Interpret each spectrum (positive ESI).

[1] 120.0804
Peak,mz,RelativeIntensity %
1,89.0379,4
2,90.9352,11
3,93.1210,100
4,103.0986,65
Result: Tentative composition C8H10N+. A better scan would help confirm this. Some main peaks are unassigned, so the spectrum may be mixed. Eluted at 8.1 min.

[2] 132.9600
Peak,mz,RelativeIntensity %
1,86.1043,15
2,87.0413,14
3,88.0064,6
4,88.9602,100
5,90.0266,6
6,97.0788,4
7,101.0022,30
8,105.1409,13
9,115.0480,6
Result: Reads as inorganic or metal-containing ion. A better scan would help confirm this. Eluted at 8.1 min.

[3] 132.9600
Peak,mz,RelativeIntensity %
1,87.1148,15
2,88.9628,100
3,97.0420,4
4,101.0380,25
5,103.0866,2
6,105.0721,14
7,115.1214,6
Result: Reads as inorganic or metal-containing ion. A better scan would help confirm this. Eluted at 8.0 min.

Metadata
Organism: Homo sapiens
Mass spectrometer: LTQ Orbitrap Velos (Thermo Scientific)
Study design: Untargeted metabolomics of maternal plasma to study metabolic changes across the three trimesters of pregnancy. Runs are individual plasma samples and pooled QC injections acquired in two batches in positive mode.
Run details: material: maternal plasma
Study: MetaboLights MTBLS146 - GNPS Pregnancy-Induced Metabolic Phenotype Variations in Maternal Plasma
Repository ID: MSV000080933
